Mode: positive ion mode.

MsmsSpectrum(SpectrumId="F1", PrecursorMz=309.1458, ChargeState="1+", m_z=np.array([307.1651,309.1455,180.1021,120.0811,231.1129,291.1350,292.1182,290.1390,275.1396,276.1227]), rel=np.array([100,99,82,68,67,56,40,33,29,28]), label=["","precursor","C10H14NO2+","C8H10N+","C13H15N2O2+ (loss of C2H6O3)","C15H19N2O4+ (loss of H2O)","C15H18NO5+ (loss of NH3)","","",""])
C15H21N2O5+; most likely C15H20N2O5 as [M+H]+. No structure assigned. Retention time: 4.3 min.

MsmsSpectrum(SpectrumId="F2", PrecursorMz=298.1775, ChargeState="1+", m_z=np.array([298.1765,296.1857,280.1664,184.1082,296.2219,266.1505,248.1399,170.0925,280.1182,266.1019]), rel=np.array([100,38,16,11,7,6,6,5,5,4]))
Neutral losses: H2O to 280.1664, CH4O to 266.1505. Retention time: 4.3 min.

MsmsSpectrum(SpectrumId="F3", PrecursorMz=339.1564, ChargeState="1+", m_z=np.array([88.0399,339.1549,324.1678,203.1067,337.1758,280.1541,251.1390,307.1295,175.1118,322.1284]), rel=np.array([100,75,58,53,45,37,36,31,27,25]), label=["C3H6NO2+","precursor","","C13H15O2+","","C15H22NO4+ (loss of CHNO2)","C13H19N2O3+ (loss of C3H4O3)","C15H19N2O5+ (loss of CH4O)","C12H15O+","C16H20NO6+ (loss of NH3)"])
Best ion formula, uncertain: C16H23N2O6+. Retention time: 4.3 min.

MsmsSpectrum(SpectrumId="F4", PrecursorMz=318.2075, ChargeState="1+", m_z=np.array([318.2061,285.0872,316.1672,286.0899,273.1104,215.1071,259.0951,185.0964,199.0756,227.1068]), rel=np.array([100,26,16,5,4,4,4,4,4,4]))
C19H28NO3+; most likely C19H24O3 as [M+NH4]+. No structure assigned. Retention time: 4.3 min.

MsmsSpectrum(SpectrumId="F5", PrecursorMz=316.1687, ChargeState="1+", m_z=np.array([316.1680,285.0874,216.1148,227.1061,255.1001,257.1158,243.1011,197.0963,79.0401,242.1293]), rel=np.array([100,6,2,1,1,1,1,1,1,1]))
Fragments with one fitting formula: 79.0401 C2H7O3+. Retention time: 4.3 min.

MsmsSpectrum(SpectrumId="F6", PrecursorMz=351.1565, ChargeState="1+", m_z=np.array([351.1552,349.1776,319.1302,349.2193,334.1279,349.1395,333.1487,320.1131,201.0913,274.1062]), rel=np.array([100,34,31,25,25,23,19,17,16,14]), label=["precursor","","C16H19N2O5+ (loss of CH4O)","","C17H20NO6+ (loss of NH3)","","","C16H18NO6+ (loss of CH5N)","C13H13O2+",""])
Best ion formula, uncertain: C17H23N2O6+. Retention time: 4.3 min.

MsmsSpectrum(SpectrumId="F7", PrecursorMz=337.1407, ChargeState="1+", m_z=np.array([337.1399,335.1619,305.1154,306.0974,335.2012,324.1680,292.1175,305.1505,320.1124,277.1204]), rel=np.array([100,56,29,28,27,25,23,23,22,20]), label=["precursor","","C15H17N2O5+ (loss of CH4O)","C15H16NO6+ (loss of CH5N)","","","C15H18NO5+ (loss of CH3NO)","","C16H18NO6+ (loss of NH3)","C14H17N2O4+ (loss of C2H4O2)"])
Best ion formula, uncertain: C16H21N2O6+. Retention time: 4.3 min.

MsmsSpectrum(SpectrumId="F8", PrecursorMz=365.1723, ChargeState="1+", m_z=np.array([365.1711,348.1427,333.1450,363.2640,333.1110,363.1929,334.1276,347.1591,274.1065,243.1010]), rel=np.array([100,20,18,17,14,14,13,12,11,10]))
Likely metal adduct ion. Retention time: 4.3 min.

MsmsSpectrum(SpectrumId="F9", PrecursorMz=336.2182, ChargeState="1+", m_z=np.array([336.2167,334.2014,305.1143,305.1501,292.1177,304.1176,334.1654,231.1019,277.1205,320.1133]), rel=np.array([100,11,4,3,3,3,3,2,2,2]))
Composition C19H30NO4+; not identified further. Retention time: 4.3 min.

MsmsSpectrum(SpectrumId="F10", PrecursorMz=290.1610, ChargeState="1+", m_z=np.array([169.0861,227.1280,127.0756,273.1350,101.0602,167.1069,288.1956,109.0652,185.1174,290.1588]), rel=np.array([100,32,29,22,17,16,14,14,14,13]), label=["C9H13O3+","C12H19O4+ (loss of CH5NO2)","C7H11O2+","C13H21O6+ (loss of NH3)","C5H9O2+","C10H15O2+","","C7H9O+","C10H17O3+","precursor"])
C13H24NO6+; most likely C13H20O6 as [M+NH4]+. No structure assigned. Retention time: 4.3 min.
Ranked candidates for C13H20O6 [M+NH4]+: 6,8-dioxotridecanedioic acid, O=C(O)CCCCC(=O)CC(=O)CCCCC(=O)O: 5%; CCC1CC(=O)OC(C)CC(=O)OC(C)CC(=O)O1: 3%; CC(C)(CC(=O)CC(=O)CC(C)(C)C(=O)O)C(=O)O (in silico): 3%; not listed: 89%

MsmsSpectrum(SpectrumId="F11", PrecursorMz=309.1820, ChargeState="1+", m_z=np.array([120.0811,180.1020,86.0970,196.0969,309.1800,84.0450,307.1651,292.1177,181.1055,186.0916]), rel=np.array([100,86,18,17,16,14,12,11,9,8]), label=["C8H10N+","C10H14NO2+","C5H12N+","C10H14NO3+","precursor","C4H6NO+","","","",""])
C16H25N2O4+; most likely C16H24N2O4 as [M+H]+. No structure assigned. Class: Carboxylic acids and derivatives. Retention time: 4.3 min.

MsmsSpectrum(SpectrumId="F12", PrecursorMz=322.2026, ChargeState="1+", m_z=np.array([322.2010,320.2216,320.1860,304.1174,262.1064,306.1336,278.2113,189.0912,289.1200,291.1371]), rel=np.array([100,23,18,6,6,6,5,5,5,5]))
Best ion formula, uncertain: C18H28NO4+. Retention time: 4.3 min.

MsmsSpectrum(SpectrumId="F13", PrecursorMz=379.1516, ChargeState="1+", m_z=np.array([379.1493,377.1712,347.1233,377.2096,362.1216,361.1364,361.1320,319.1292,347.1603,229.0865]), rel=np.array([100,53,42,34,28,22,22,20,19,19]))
Likely calcium adduct ion: CaC15H28N2O5Na+. Retention time: 4.4 min.

MsmsSpectrum(SpectrumId="F14", PrecursorMz=358.1512, ChargeState="1+", m_z=np.array([176.0920,323.1122,86.0971,341.1232,148.1121,356.2068,175.0756,282.0533,201.0914,177.0913]), rel=np.array([100,93,89,77,73,66,66,65,63,61]), label=["C7H14NO4+","C16H19O7+ (loss of H2O + NH3)","","C16H21O8+ (loss of NH3)","","","C11H11O2+","","C13H13O2+","C11H13O2+"])
Best ion formula, uncertain: C16H24NO8+. Retention time: 4.4 min.

MsmsSpectrum(SpectrumId="F15", PrecursorMz=340.1768, ChargeState="1+", m_z=np.array([340.1750,88.0398,203.1067,280.1543,175.1118,322.1283,322.1640,202.1229,209.1649,266.1385]), rel=np.array([100,54,23,13,13,9,8,8,7,7]), label=["precursor","C3H6NO2+","C13H15O2+","C15H22NO4+ (loss of C2H4O2)","C12H15O+","","C17H24NO5+ (loss of H2O)","C13H16NO+","","C14H20NO4+ (loss of C3H6O2)"])
C17H26NO6+; most likely C17H25NO6 as [M+H]+. No structure assigned. Retention time: 4.4 min.

MsmsSpectrum(SpectrumId="F16", PrecursorMz=229.1080, ChargeState="1+", m_z=np.array([169.0860,114.0917,137.0598,151.0755,227.1067,201.0912,115.0393,197.0810,179.0703,227.1750]), rel=np.array([100,51,39,26,22,22,20,19,18,18]), label=["C9H13O3+ (loss of C2H4O2)","","C8H9O2+ (loss of C3H8O3)","C9H11O2+ (loss of C2H6O3)","","","C5H7O3+","C10H13O4+ (loss of CH4O)","C10H11O3+ (loss of CH6O2)",""])
C11H17O5+; most likely C11H16O5 as [M+H]+. No structure assigned. Retention time: 4.4 min.

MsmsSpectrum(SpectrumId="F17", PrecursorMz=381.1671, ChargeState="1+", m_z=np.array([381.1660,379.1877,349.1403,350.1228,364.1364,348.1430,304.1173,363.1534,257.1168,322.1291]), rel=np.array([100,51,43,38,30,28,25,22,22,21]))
Likely metal adduct ion. Retention time: 4.4 min.

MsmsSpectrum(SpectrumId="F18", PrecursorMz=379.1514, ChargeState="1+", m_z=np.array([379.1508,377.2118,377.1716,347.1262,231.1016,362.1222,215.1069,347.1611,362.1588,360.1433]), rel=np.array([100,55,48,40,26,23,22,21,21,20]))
Neutral losses: CH4O to 347.1262. Retention time: 4.4 min.

MsmsSpectrum(SpectrumId="F19", PrecursorMz=322.2026, ChargeState="1+", m_z=np.array([176.0919,322.2013,120.0811,144.0657,320.2219,116.0710,320.1858,263.1396,158.0813,84.0450]), rel=np.array([100,69,69,31,17,16,13,9,8,7]), label=["C7H14NO4+","precursor","C8H10N+","C6H10NO3+","","C5H10NO2+","","","C7H12NO3+","C4H6NO+"])
Best ion formula, uncertain: C18H28NO4+. Retention time: 4.5 min.

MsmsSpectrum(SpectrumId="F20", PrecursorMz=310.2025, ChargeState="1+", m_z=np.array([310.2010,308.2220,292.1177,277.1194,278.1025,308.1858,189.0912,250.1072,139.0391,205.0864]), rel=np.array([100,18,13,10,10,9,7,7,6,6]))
Best ion formula, uncertain: C17H28NO4+. Retention time: 4.5 min.

MsmsSpectrum(SpectrumId="F21", PrecursorMz=309.1457, ChargeState="1+", m_z=np.array([309.1454,307.1654,290.1384,292.1177,276.1229,277.1185,264.2322,278.1020,189.0911,250.1072]), rel=np.array([100,64,36,36,33,29,27,25,24,22]), label=["precursor","","","C15H18NO5+ (loss of NH3)","","C14H17N2O4+ (loss of CH4O)","","C14H16NO5+ (loss of CH5N)","C12H13O2+","C13H16NO4+ (loss of C2H5NO)"])
Best ion formula, uncertain: C15H21N2O5+. This ion alone may not settle the call. Retention time: 4.5 min.

MsmsSpectrum(SpectrumId="F22", PrecursorMz=339.1564, ChargeState="1+", m_z=np.array([339.1559,337.1760,337.2203,308.1127,208.0288,322.1283,307.1310,320.1131,320.1479,182.0498]), rel=np.array([100,59,44,43,40,40,36,32,31,31]), label=["precursor","","","C15H18NO6+ (loss of CH5N)","","C16H20NO6+ (loss of NH3)","C15H19N2O5+ (loss of CH4O)","","",""])
C16H23N2O6+; most likely C16H19NO6 as [M+NH4]+. No structure assigned. Retention time: 4.5 min.

MsmsSpectrum(SpectrumId="F23", PrecursorMz=388.1618, ChargeState="1+", m_z=np.array([86.0970,353.1219,273.1446,70.0658,129.1025,130.0864,176.0917,386.1951,231.1020,386.2314]), rel=np.array([100,99,98,87,71,70,69,66,61,60]), label=["","C17H21O8+ (loss of H2O + NH3)","","","","","C7H14NO4+","","C14H15O3+",""])
Best ion formula, uncertain: C17H26NO9+. A better scan would help confirm this. Retention time: 4.5 min.

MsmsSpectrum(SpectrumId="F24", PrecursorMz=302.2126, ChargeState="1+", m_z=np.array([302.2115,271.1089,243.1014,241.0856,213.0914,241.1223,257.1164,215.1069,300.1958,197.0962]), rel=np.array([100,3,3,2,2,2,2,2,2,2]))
Best ion formula, uncertain: C19H28NO2+. Retention time: 4.5 min.

MsmsSpectrum(SpectrumId="F25", PrecursorMz=183.1025, ChargeState="1+", m_z=np.array([183.1017,141.0910,165.0911,123.0807,113.9640,137.0962,122.0603,153.0547,125.0599,95.0860]), rel=np.array([100,65,40,35,35,22,20,19,19,17]), label=["precursor","C8H13O2+ (loss of C2H2O)","C10H13O2+ (loss of H2O)","C8H11O+ (loss of C2H4O2)","","C9H13O+ (loss of CH2O2)","","C8H9O3+ (loss of C2H6)","C7H9O2+ (loss of C3H6O)","C7H11+ (loss of C3H4O3)"])
C10H15O3+; most likely C10H14O3 as [M+H]+. No structure assigned. Retention time: 4.5 min.

MsmsSpectrum(SpectrumId="F26", PrecursorMz=351.1565, ChargeState="1+", m_z=np.array([351.1551,319.1298,349.1772,349.2201,120.0811,349.1389,278.1392,320.1127,334.1281,201.0911]), rel=np.array([100,48,38,35,20,20,19,17,17,17]), label=["precursor","C16H19N2O5+ (loss of CH4O)","","","C8H10N+","","C15H20NO4+ (loss of C2H3NO2)","C16H18NO6+ (loss of CH5N)","C17H20NO6+ (loss of NH3)","C13H13O2+"])
Best ion formula, uncertain: C17H23N2O6+. Retention time: 4.5 min.

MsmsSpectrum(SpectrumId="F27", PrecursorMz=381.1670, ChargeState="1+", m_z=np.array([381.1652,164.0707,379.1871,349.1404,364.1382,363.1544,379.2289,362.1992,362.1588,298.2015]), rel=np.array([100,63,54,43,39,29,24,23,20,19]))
Likely calcium adduct ion: CaC15H30N2O5Na+. Retention time: 4.5 min.

MsmsSpectrum(SpectrumId="F28", PrecursorMz=245.1871, ChargeState="1+", m_z=np.array([86.0970,132.1021,212.0919,72.0815,245.1858,115.0393,185.1650,185.0963,201.0912,157.1012]), rel=np.array([100,54,28,17,16,7,7,6,5,5]), label=["C5H12N+","C6H14NO2+","","C4H10N+","precursor","C5H7O3+","C10H21N2O+ (loss of C2H4O2)","","",""])
C12H25N2O3+; most likely C12H24N2O3 as [M+H]+. No structure assigned. Class: Carboxylic acids and derivatives. Retention time: 4.5 min.

MsmsSpectrum(SpectrumId="F29", PrecursorMz=272.1504, ChargeState="1+", m_z=np.array([272.1494,212.1282,144.0657,69.0706,211.1441,213.1317,129.0912,130.0864,73.0655,156.0655]), rel=np.array([100,76,33,31,9,8,7,5,4,4]), label=["precursor","C11H18NO3+ (loss of C2H4O2)","C6H10NO3+","C5H9+","","","C7H13O2+","C6H12NO2+","C4H9O+","C7H10NO3+"])
C13H22NO5+; most likely C13H21NO5 as [M+H]+. No structure assigned. Retention time: 4.5 min.

MsmsSpectrum(SpectrumId="F30", PrecursorMz=337.1407, ChargeState="1+", m_z=np.array([337.1409,277.1198,335.1619,305.1154,306.0978,335.1989,304.1168,206.1176,173.0963,320.1125]), rel=np.array([100,14,14,11,9,9,9,8,8,8]), label=["precursor","C14H17N2O4+ (loss of C2H4O2)","","C15H17N2O5+ (loss of CH4O)","C15H16NO6+ (loss of CH5N)","","","C12H16NO2+","C12H13O+","C16H18NO6+ (loss of NH3)"])
Best ion formula, uncertain: C16H21N2O6+. Retention time: 4.6 min.

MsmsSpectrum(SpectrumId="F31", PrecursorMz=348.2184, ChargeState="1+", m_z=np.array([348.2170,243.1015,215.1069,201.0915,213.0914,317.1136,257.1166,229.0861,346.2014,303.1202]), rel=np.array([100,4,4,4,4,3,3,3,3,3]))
Best ion formula, uncertain: C20H30NO4+. Retention time: 4.6 min.

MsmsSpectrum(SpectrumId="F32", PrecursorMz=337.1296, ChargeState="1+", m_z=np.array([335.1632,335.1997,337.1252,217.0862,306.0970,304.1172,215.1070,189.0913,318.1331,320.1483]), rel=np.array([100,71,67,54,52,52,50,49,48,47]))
C17H21O7+; most likely C17H20O7 as [M+H]+. No structure assigned. Retention time: 4.7 min.

MsmsSpectrum(SpectrumId="F33", PrecursorMz=402.1775, ChargeState="1+", m_z=np.array([367.1379,261.1122,289.1056,217.0860,349.1287,307.1157,239.1059,201.0915,245.0807,321.1327]), rel=np.array([100,76,63,61,61,60,57,57,56,52]), label=["C18H23O8+ (loss of H2O + NH3)","C15H17O4+","","C13H13O3+","C18H21O7+ (loss of 2 H2O + NH3)","","C16H15O2+","C13H13O2+","","C17H21O6+ (loss of CH7NO3)"])
Best ion formula, uncertain: C18H28NO9+. Retention time: 4.7 min.

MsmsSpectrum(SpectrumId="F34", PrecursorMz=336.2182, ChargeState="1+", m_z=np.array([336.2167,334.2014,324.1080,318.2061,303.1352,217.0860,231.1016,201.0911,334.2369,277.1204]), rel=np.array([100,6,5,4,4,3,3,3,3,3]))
Composition C19H30NO4+; not identified further. Retention time: 4.7 min.

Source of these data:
Listed for the study as a whole: Synechococcus, environmental samples
Instrument: Q Exactive HF-X
Preparation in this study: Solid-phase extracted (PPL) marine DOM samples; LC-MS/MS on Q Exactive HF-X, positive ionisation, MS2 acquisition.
Method: positive mode, MS2, Q Exactive HF-X
Dataset: DOM Interlab-LCMS 2021 - lab 18
Repository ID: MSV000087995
